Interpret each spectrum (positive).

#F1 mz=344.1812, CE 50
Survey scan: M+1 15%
70.0650 100 C4H8N+
72.0807 7 C4H10N+
84.0808 5 C5H10N+
86.0965 17 C5H12N+
177.1996 6
199.1068 5 C9H15N2O3+
341.3731 4
Annotation?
Likely Pro-Val-Glu, CC(C)C(NC(=O)C1CCCN1)C(=O)NC(CCC(=O)O)C(=O)O or a close isomer (C15H25N3O6, [M+H]+). Eluted at 8.6 min.
Ranked candidates for C15H25N3O6 [M+H]+: 0.71 Pro-Val-Glu, CC(C)C(NC(=O)C1CCCN1)C(=O)NC(CCC(=O)O)C(=O)O; 0.29 something else

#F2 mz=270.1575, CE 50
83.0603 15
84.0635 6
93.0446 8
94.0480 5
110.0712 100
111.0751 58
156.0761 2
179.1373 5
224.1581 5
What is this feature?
Low-mass fragments fit 110.0712 C5H8N3+, 93.0446 C5H5N2+, 83.0603 C4H7N2+. Possible markers: 110.0712 (histidine immonium). The spectrum may be mixed. Eluted at 8.6 min.

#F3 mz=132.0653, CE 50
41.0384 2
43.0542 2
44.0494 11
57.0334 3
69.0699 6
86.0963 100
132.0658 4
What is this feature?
The ion is C5H10NO3+. Some main peaks are unassigned, so the spectrum may be mixed. The spectrum may be mixed. Eluted at 8.6 min.

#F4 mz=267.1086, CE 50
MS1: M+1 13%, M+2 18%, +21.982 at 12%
82.0525 11
83.0604 7 C4H7N2+
84.0443 17 C4H6NO+
110.0712 100 C5H8N3+
166.0613 6 C7H8N3O2+
176.0819 31 C9H10N3O+ (loss of C2H5NO3)
204.0770 7 C10H10N3O2+ (loss of CH5NO2)
221.1032 23 C10H13N4O2+ (loss of CH2O2)
249.0971 10 C11H13N4O3+ (loss of H2O)
267.1083 16 C11H15N4O4+ (precursor)
What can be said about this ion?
Tentatively O=C1CCC(C(=O)NC(Cc2cnc[nH]2)C(=O)O)N1 or a related isomer (C11H14N4O4, [M+H]+). Eluted at 8.7 min.
Ranked candidates for C11H14N4O4 [M+H]+: 0.36 O=C1CCC(C(=O)NC(Cc2cnc[nH]2)C(=O)O)N1; 0.64 something else

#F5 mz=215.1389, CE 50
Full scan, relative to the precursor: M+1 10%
70.0650 100 C4H8N+
72.0807 4
116.0704 3
215.1388 2 C10H19N2O3+ (precursor)
Which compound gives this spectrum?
Likely H-Pro-Val-OH, CC(C)C(NC(=O)C1CCCN1)C(=O)O or a close isomer (C10H18N2O3, [M+H]+). Eluted at 8.7 min.
Ranked candidates for C10H18N2O3 [M+H]+: 0.78 H-Pro-Val-OH, CC(C)C(NC(=O)C1CCCN1)C(=O)O; 0.22 something else

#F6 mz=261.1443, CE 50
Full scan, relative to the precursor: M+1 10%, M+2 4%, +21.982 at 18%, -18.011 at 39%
84.0443 30 C4H6NO+
86.0964 100 C5H12N+
102.0550 5 C4H8NO2+
130.0497 7 C5H8NO3+
132.1019 5 C6H14NO2+
148.0607 8 C5H10NO4+
197.1285 5 C10H17N2O2+ (loss of CH2O2 + H2O)
What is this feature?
Likely Leu-Glu, CC(C)CC(N)C(=O)NC(CCC(=O)O)C(=O)O or a close isomer (C11H20N2O5, [M+H]+). Eluted at 8.7 min.
Ranked candidates for C11H20N2O5 [M+H]+: 0.88 Leu-Glu, CC(C)CC(N)C(=O)NC(CCC(=O)O)C(=O)O; 0.12 something else

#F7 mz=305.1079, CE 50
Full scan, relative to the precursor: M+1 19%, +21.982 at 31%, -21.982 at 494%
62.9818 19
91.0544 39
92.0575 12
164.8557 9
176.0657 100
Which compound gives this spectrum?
Precursor loses C5H7NO3 to 176.0657. Low-mass fragments fit 91.0544 C7H7+. Possible markers: 91.0544 (benzyl or tropylium). Eluted at 8.7 min.

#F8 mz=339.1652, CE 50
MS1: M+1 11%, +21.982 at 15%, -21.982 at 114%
119.0605 38 C7H7N2+
134.0713 72 C7H8N3+
136.0869 29 C7H10N3+
147.0552 35 C8H7N2O+
164.0820 100 C8H10N3O+
180.0758 19 C8H10N3O2+
210.0506 52 C8H8N3O4+
293.1620 22
294.1416 30
339.1668 30 C15H23N4O5+ (precursor)
What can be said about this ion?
Likely formula C15H22N4O5 ([M+H]+, ion C15H23N4O5+). Likely class: Carboxylic acids and derivatives. Eluted at 8.6 min.

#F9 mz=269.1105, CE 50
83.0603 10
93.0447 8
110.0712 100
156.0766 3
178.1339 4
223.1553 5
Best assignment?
The ion is C10H18N2NaO5+. This ion alone may not settle the call. The spectrum may be mixed. Eluted at 8.6 min.

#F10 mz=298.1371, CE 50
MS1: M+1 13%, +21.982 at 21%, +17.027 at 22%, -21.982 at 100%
95.0588 46 C3H8N2Na+
110.0710 58 C5H8N3+
234.1227 49
298.1367 100 C11H21N3NaO5+ (precursor)
Annotation?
Tentative composition C11H21N3NaO5+. This scan alone may not settle the call. Eluted at 8.7 min.

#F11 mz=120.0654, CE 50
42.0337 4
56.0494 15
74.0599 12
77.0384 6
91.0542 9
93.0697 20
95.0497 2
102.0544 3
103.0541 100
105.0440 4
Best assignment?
The ion is C4H10NO3+. The spectrum may be mixed. Eluted at 8.7 min.

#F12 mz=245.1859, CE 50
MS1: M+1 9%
69.0699 8 C5H9+
70.0650 17 C4H8N+
84.0447 2
86.0963 100 C5H12N+
113.1071 3
120.0813 3
184.0912 6
Identity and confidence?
Tentatively H-Leu-Ile-OH, CCC(C)C(NC(=O)C(N)CC(C)C)C(=O)O or a related isomer (C12H24N2O3, [M+H]+). Eluted at 8.7 min.

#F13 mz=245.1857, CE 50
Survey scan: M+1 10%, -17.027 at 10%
69.0700 8 C5H9+
70.0650 15 C4H8N+
84.0442 3
86.0963 100 C5H12N+
98.0602 3
125.0710 2
132.1018 3
181.0981 4
Which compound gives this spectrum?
Tentatively H-Leu-Ile-OH, CCC(C)C(NC(=O)C(N)CC(C)C)C(=O)O or a related isomer (C12H24N2O3, [M+H]+). Eluted at 8.6 min.

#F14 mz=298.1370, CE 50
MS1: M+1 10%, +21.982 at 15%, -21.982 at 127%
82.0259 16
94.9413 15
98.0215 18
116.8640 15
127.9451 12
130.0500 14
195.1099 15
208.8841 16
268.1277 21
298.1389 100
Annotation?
Tentative composition C11H21N3NaO5+. This scan alone may not settle the call. Eluted at 8.6 min.

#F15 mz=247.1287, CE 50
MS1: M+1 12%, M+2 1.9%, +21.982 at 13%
70.0288 39 C3H4NO+
74.0237 58 C2H4NO2+
75.0271 13
86.0962 100 C5H12N+
87.0997 80
132.1022 21 C6H14NO2+
133.1044 12
137.9393 12
202.1265 14
Best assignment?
Likely formula C10H18N2O5 ([M+H]+, ion C10H19N2O5+). Eluted at 8.6 min.
Ranked candidates for C10H18N2O5 [M+H]+: 0.34 Asp-Ile, CCC(C)C(NC(=O)C(N)CC(=O)O)C(=O)O; 0.05 beta-Aspartylleucine, CC(C)CC(NC(=O)CC(N)C(=O)O)C(=O)O; 0.04 beta-Asp-Ile, CCC(C)C(NC(=O)CC(N)C(=O)O)C(=O)O; 0.57 something else

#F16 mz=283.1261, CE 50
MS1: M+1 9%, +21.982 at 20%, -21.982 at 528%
136.0763 38 C8H10NO+
152.0321 78 C5H7NNaO3+
170.0424 100 C5H9NNaO4+
275.9296 36
283.1268 58 C11H20N2NaO5+ (precursor)
Best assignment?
Likely formula C11H20N2O5 ([M+Na]+, ion C11H20N2NaO5+). Eluted at 8.7 min.

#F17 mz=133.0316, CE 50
44.9793 29 CHS+ (loss of C4H8O2)
53.0385 9 C4H5+ (loss of CH4O2S)
57.0334 8 C3H5O+ (loss of C2H4OS)
58.9950 12 C2H3S+ (loss of C3H6O2)
61.0106 100 C2H5S+ (loss of C3H4O2)
85.0285 13 C4H5O2+ (loss of CH4S)
86.0966 10
87.0262 94 C4H7S+ (loss of CH2O2)
87.0998 43
133.0321 30 C5H9O2S+ (precursor)
What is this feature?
Likely formula C5H8O2S ([M+H]+, ion C5H9O2S+). The spectrum may be mixed. Eluted at 8.6 min.
Ranked candidates for C5H8O2S [M+H]+: 0.19 3-methylsulfanyloxolan-2-one, CSC1CCOC1=O; 0.81 something else

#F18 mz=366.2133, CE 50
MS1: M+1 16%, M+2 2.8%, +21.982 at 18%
70.0649 26 C4H8N+
86.0962 18 C5H12N+
110.0712 100 C5H8N3+
156.0768 20 C6H10N3O2+
166.0620 20 C9H10O3+•
178.1335 10 C10H16N3+
223.1557 8 C11H19N4O+
234.1220 13
235.1198 7
251.1500 12 C12H19N4O2+
Best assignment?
Tentatively CCC(C)C(NC(=O)C(Cc1cnc[nH]1)NC(=O)C1CCCN1)C(=O)O or a related isomer (C17H27N5O4, [M+H]+). Eluted at 8.7 min.
Ranked candidates for C17H27N5O4 [M+H]+: 0.29 CC(C)CC(NC(=O)C(Cc1cnc[nH]1)NC(=O)C1CCCN1)C(=O)O; 0.14 CCC(C)C(NC(=O)C(Cc1cnc[nH]1)NC(=O)C1CCCN1)C(=O)O; 0.57 something else

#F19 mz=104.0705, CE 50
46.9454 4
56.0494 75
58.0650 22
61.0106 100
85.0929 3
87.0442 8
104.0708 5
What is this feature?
Likely formula C4H9NO2 ([M+H]+, ion C4H10NO2+). Some main peaks are unassigned, so the spectrum may be mixed. Eluted at 8.6 min.

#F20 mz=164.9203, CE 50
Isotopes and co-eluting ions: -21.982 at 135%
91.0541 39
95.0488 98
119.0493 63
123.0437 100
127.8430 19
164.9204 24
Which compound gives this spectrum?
No confident match or formula. Eluted at 8.6 min.

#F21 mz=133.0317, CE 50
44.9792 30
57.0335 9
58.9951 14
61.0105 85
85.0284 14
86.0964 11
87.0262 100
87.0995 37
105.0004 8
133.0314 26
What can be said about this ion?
Precursor loses CH2O2 to 87.0262. Low-mass fragments fit 85.0284 C4H5O2+, 57.0335 C3H5O+. The spectrum may be mixed. Eluted at 8.7 min.

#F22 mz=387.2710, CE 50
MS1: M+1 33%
61.9947 11
63.0643 10
70.0650 57 C4H8N+
72.0808 54 C4H10N+
86.0964 100 C5H12N+
158.0922 24 C6H12N3O2+
175.1190 41 C6H15N4O2+
185.1650 13 C10H21N2O+
303.9911 12
387.2740 25 C17H35N6O4+ (precursor)
What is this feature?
Tentatively VIR, CCC(C)C(NC(=O)C(N)C(C)C)C(=O)NC(CCCN=C(N)N)C(=O)O or a related isomer (C17H34N6O4, [M+H]+). Eluted at 8.7 min.
Ranked candidates for C17H34N6O4 [M+H]+: 0.18 VIR, CCC(C)C(NC(=O)C(N)C(C)C)C(=O)NC(CCCN=C(N)N)C(=O)O; 0.10 valylleucylarginine, CC(C)CC(NC(=O)C(N)C(C)C)C(=O)NC(CCCN=C(N)N)C(=O)O; 0.72 something else

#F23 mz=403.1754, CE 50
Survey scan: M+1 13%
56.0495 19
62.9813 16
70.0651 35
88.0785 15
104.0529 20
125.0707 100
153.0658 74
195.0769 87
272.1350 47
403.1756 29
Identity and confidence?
Low-mass fragments fit 153.0658 C7H9N2O2+, 125.0707 C6H9N2O+, 70.0651 C4H8N+, 56.0495 C3H6N+. Possible markers: 70.0651 (proline immonium). Eluted at 8.6 min.

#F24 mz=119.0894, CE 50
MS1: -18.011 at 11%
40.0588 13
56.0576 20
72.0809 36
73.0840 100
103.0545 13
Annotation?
Precursor loses CH2O2 to 73.0840. Eluted at 8.6 min.

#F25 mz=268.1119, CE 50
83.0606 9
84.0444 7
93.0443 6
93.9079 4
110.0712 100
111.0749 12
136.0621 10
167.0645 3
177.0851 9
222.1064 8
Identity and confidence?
Tentatively O=C1CCC(C(=O)NC(Cc2cnc[nH]2)C(=O)O)N1 or a related isomer (C11H14N4O4, [M+H]+). The selected precursor is its M+1 isotope peak. The spectrum may be mixed. Eluted at 8.7 min.

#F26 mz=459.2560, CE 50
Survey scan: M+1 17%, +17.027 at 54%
70.0652 89 C4H8N+
84.0807 100 C5H10N+
85.0839 19
86.0392 15
86.0963 30 C5H12N+
129.1021 39 C6H13N2O+
258.1563 49
Which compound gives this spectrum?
Tentative composition C22H36N4NaO5+. This ion alone may not settle the call. Eluted at 8.6 min.

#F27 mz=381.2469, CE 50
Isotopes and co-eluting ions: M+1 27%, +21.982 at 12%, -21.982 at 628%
50.9258 8
72.9458 9
120.0823 10
123.0903 15
169.0949 10 C6H14N2NaO2+
253.2693 10
268.1627 54 C11H23N3NaO3+
381.2468 100 C17H34N4NaO4+ (precursor)
What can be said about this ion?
Likely formula C17H34N4O4 ([M+Na]+, ion C17H34N4NaO4+). This scan alone may not settle the call. Eluted at 8.7 min.
Ranked candidates for C17H34N4O4 [M+Na]+: 0.11 Lys-Val-Leu, CC(C)CC(NC(=O)C(NC(=O)C(N)CCCCN)C(C)C)C(=O)O; 0.08 Lys-Val-Ile, CCC(C)C(NC(=O)C(NC(=O)C(N)CCCCN)C(C)C)C(=O)O; 0.81 something else

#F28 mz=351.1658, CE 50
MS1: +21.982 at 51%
83.0026 35
84.0448 32 C4H6NO+
114.1432 30
120.0810 100 C8H10N+
130.0506 36 C5H8NO3+
Identity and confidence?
Tentative composition C16H23N4O5+. Eluted at 8.6 min.
Ranked candidates for C16H22N4O5 [M+H]+: 0.04 Phe-Gly-Gln, NC(=O)CCC(NC(=O)CNC(=O)C(N)Cc1ccccc1)C(=O)O; 0.04 CC(O)C(=O)NCC(=O)NCC(=O)NC(Cc1ccccc1)C(N)=O (in silico); 0.04 Gly-Phe-Gln, NCC(=O)NC(Cc1ccccc1)C(=O)NC(CCC(N)=O)C(=O)O; 0.88 something else

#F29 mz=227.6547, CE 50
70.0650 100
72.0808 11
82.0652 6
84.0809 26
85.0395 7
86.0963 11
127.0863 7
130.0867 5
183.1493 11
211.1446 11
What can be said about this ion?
No confident match or formula. The spectrum may be mixed. Eluted at 8.6 min.

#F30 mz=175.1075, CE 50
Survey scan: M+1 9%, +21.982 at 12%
55.0541 15 C4H7+
70.0650 11 C4H8N+
72.0807 100 C4H10N+
84.0806 3
112.0756 13 C6H10NO+ (loss of CH5NO2)
135.9457 2
Which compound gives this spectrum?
Tentatively Gly-Val, CC(C)C(NC(=O)CN)C(=O)O or a related isomer (C7H14N2O3, [M+H]+). Eluted at 8.6 min.
Ranked candidates for C7H14N2O3 [M+H]+: 0.56 Gly-Val, CC(C)C(NC(=O)CN)C(=O)O; 0.04 Glycylnorvaline, CCCC(NC(=O)CN)C(=O)O; 0.40 something else

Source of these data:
Organism or sample type: Escherichia coli
Mass spectrometer: Thermo Orbitrap Exploris 240
Treatment: untreated growth control
Material: culture supernatant
Strain: clinical isolate
Time: 2 h
Sample: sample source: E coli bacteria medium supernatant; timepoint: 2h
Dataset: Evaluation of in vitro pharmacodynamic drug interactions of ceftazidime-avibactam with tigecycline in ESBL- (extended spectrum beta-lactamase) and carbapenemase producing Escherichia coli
